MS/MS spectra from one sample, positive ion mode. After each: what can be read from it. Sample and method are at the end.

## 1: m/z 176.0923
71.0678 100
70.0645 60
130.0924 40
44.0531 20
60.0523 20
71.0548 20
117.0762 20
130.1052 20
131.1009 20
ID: Best ion formula, uncertain: C7H14NO4+. A better scan would help confirm this. Some main peaks are unassigned, so the spectrum may be mixed. Elutes at 5.9 min.

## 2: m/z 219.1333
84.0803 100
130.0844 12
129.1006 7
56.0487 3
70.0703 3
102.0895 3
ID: Best ion formula, uncertain: C9H19N2O4+. The call may need more than this one scan. Elutes at 5.9 min.

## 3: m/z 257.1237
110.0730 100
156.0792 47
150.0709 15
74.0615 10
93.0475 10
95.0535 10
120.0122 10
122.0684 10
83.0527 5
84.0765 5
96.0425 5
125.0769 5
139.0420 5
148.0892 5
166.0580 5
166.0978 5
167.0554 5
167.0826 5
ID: [M+H]+ of C10H16N4O4; a weak lead is Thr-His, CC(O)C(N)C(=O)NC(Cc1cnc[nH]1)C(=O)O or something close to it. Class: Carboxylic acids and derivatives. Elutes at 5.9 min.
Ranked candidates for C10H16N4O4 [M+H]+: Thr-His, CC(O)C(N)C(=O)NC(Cc1cnc[nH]1)C(=O)O: 0.68; something else: 0.32

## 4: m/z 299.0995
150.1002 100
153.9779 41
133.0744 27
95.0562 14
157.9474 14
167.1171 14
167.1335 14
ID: Likely gamma-Glutamylleucine, CC(C)CC(NC(=O)CCC(N)C(=O)O)C(=O)O or a close isomer (C11H20N2O5, [M+K]+). This ion alone may not settle the call. Elutes at 5.9 min.

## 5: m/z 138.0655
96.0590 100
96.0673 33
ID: The ion is C6H8N3O+. This ion alone may not settle the call. Some main peaks are unassigned, so the spectrum may be mixed. Elutes at 5.9 min.

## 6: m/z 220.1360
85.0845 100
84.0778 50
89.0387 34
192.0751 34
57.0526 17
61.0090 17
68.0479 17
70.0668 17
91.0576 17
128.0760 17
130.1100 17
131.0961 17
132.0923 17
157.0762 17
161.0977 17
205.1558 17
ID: Best ion formula, uncertain: C9H19N2O4+. The selected precursor is its M+1 isotope peak. The spectrum may be mixed. Elutes at 5.9 min.

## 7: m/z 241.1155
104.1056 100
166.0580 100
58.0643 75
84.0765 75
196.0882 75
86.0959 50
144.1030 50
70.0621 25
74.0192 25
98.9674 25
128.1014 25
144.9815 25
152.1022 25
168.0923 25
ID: The ion is C9H18N2NaO4+. This ion alone may not settle the call. The spectrum may be mixed. Elutes at 5.9 min.

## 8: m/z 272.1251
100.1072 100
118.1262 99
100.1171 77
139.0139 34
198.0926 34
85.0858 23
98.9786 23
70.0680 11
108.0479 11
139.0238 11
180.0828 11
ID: Best ion formula, uncertain: C9H23NO6P+. A better scan would help confirm this. Some main peaks are unassigned, so the spectrum may be mixed. Elutes at 5.9 min.

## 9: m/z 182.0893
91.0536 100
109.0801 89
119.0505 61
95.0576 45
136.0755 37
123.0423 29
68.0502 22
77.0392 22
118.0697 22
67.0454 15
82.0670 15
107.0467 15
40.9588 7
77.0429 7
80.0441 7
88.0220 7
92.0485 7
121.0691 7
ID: The ion is C6H13N3NaO2+. This ion alone may not settle the call. Some main peaks are unassigned, so the spectrum may be mixed. Elutes at 5.9 min.

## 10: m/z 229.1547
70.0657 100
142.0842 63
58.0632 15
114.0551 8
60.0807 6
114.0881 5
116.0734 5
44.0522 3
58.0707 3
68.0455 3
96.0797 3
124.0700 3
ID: [M]+ of C11H21N2O3; best candidate, uncertain: Tmap, CC(C(=O)N1CCCC1C(=O)[O-])[N+](C)(C)C. Class: Carboxylic acids and derivatives. A better scan would help confirm this. Elutes at 5.9 min.
Ranked candidates for C11H20N2O3 [M]+: Tmap, CC(C(=O)N1CCCC1C(=O)[O-])[N+](C)(C)C: 0.65; something else: 0.35

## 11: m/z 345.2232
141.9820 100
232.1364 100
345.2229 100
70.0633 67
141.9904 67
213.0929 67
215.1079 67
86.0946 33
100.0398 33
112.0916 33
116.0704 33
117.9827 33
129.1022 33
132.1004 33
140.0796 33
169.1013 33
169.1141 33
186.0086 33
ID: Best ion formula, uncertain: C14H29N6O4+. Some main peaks are unassigned, so the spectrum may be mixed. The spectrum may be mixed. Elutes at 5.9 min.

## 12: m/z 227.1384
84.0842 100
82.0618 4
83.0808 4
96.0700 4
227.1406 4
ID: The ion is C11H19N2O3+. A better scan would help confirm this. Some main peaks are unassigned, so the spectrum may be mixed. Elutes at 6.0 min.

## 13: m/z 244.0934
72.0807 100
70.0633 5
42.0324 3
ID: [M+H]+ of C7H18NO6P; best candidate, uncertain: CN(C)CCOP(=O)(O)OCC(O)CO. Class: Organic phosphoric acids and derivatives. Elutes at 6.0 min.
Ranked candidates for C7H18NO6P [M+H]+: CN(C)CCOP(=O)(O)OCC(O)CO: 0.53; something else: 0.47

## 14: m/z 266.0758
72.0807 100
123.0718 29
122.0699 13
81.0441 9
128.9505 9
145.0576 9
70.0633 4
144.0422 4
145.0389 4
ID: C7H18NNaO6P+; most likely C7H18NO6P as [M+Na]+. No structure assigned. Class: Organic phosphoric acids and derivatives. This ion alone may not settle the call. Elutes at 6.0 min.

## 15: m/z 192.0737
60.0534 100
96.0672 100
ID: The ion is C7H11N3NaO2+. Class: Carboxylic acids and derivatives. This ion alone may not settle the call. Elutes at 6.0 min.

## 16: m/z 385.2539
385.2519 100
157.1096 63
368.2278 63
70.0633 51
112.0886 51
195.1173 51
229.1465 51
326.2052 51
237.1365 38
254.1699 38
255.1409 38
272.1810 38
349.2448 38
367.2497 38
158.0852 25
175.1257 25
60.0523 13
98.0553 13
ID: Precursor loses NH3 to 368.2278. Best ion formula, uncertain: C17H33N6O4+. A better scan would help confirm this. Elutes at 6.0 min.
Ranked candidates for C17H32N6O4 [M+H]+: leucylprolylarginine, CC(C)CC(N)C(=O)N1CCCC1C(=O)NC(CCCN=C(N)N)C(=O)O: 0.05; Pro-Arg-Ile, CCC(C)C(NC(=O)C(CCCN=C(N)N)NC(=O)C1CCCN1)C(=O)O: 0.04; Pro-Leu-Arg, CC(C)CC(NC(=O)C1CCCN1)C(=O)NC(CCCN=C(N)N)C(=O)O: 0.04; Ile-Pro-Arg, CCC(C)C(N)C(=O)N1CCCC1C(=O)NC(CCCN=C(N)N)C(=O)O: 0.03; something else: 0.84

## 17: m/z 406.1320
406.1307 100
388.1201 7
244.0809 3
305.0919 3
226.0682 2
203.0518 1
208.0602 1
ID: Precursor loses H2O to 388.1201, C6H10O5 to 244.0809, C6H12O6 to 226.0682, C8H13NO5 to 203.0518. [M+Na]+ of C14H25NO11; a weak lead is Glycan Lacto-N-biose, CC(=O)NC1C(O)OC(CO)C(O)C1OC1OC(CO)C(O)C(O)C1O or something close to it. Elutes at 6.0 min.
Ranked candidates for C14H25NO11 [M+Na]+: Gal.beta.1-4GlcNAc, CC(=O)NC1C(O)OC(CO)C(OC2OC(CO)C(O)C(O)C2O)C1O: 0.16; Glycan Lacto-N-biose, CC(=O)NC1C(O)OC(CO)C(O)C1OC1OC(CO)C(O)C(O)C1O: 0.15; beta-Galp-(1->6)-GlcNAcp, CC(=O)NC1C(O)OC(COC2OC(CO)C(O)C(O)C2O)C(O)C1O: 0.11; CC(=O)NC(C=O)C(O)C(O)C(O)COC1OC(CO)C(O)C(O)C1O: 0.05; alpha-Galf-(1->3)-GlcpNAc, CC(=O)NC1C(O)OC(CO)C(O)C1OC1OC(C(O)CO)C(O)C1O: 0.05; something else: 0.48

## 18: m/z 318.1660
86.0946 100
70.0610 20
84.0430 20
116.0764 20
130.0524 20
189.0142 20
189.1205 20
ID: Best ion formula, uncertain: C13H24N3O6+. The call may need more than this one scan. Some main peaks are unassigned, so the spectrum may be mixed. Elutes at 6.0 min.

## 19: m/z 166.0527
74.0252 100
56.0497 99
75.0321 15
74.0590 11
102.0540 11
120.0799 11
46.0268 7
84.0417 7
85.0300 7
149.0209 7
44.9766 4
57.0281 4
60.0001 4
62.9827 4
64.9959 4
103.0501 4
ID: The ion is C5H12NO3S+. A better scan would help confirm this. Elutes at 6.0 min.

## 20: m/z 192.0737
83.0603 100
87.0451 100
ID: The ion is C7H11N3NaO2+. This ion alone may not settle the call. Elutes at 6.0 min.

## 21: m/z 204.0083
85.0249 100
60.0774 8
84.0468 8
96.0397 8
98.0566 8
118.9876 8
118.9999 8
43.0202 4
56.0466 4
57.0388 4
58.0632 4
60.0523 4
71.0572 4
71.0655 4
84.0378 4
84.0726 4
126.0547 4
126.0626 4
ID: The ion is C5H11KNO3S+. This ion alone may not settle the call. Some main peaks are unassigned, so the spectrum may be mixed. The spectrum may be mixed. Elutes at 6.0 min.

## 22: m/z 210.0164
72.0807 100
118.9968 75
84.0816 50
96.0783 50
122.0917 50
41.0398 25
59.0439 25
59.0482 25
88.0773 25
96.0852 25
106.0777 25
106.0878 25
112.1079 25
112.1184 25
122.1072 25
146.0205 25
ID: Fragments with one fitting formula: 59.0482 C3H7O+, 41.0398 C3H5+. Elutes at 6.0 min.

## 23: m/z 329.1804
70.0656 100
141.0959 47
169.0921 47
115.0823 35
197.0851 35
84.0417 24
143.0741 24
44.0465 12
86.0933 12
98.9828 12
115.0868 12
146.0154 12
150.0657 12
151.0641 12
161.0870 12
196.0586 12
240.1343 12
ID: C14H25N4O5+; most likely C14H24N4O5 as [M+H]+. No structure assigned. Class: Polypeptides. A better scan would help confirm this. Elutes at 6.0 min.
Ranked candidates for C14H24N4O5 [M+H]+: CC(N)C(=O)N1CCCC1C(=O)NC(C)C(=O)NC(C)C(=O)O: 0.08; CC(NC(=O)C(C)NC(=O)C(C)NC(=O)C1CCCN1)C(=O)O: 0.06; something else: 0.86

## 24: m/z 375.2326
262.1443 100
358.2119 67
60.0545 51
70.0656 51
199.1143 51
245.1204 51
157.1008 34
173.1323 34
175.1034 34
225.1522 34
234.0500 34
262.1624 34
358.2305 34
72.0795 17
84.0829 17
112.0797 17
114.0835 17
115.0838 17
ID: Fragments with one fitting formula: 173.1323 C13H17+, 157.1008 C12H13+, 72.0795 C4H10N+, 70.0656 C4H8N+. Elutes at 6.0 min.

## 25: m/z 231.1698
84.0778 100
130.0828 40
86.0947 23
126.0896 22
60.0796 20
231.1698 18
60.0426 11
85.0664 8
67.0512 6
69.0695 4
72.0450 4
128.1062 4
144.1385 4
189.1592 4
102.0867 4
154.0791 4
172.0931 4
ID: Best ion formula, uncertain: C11H23N2O3+. The call may need more than this one scan. Elutes at 6.0 min.

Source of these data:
Source: Homo sapiens
Mass spectrometer: ABI Sciex 6600 TripleTOF
Run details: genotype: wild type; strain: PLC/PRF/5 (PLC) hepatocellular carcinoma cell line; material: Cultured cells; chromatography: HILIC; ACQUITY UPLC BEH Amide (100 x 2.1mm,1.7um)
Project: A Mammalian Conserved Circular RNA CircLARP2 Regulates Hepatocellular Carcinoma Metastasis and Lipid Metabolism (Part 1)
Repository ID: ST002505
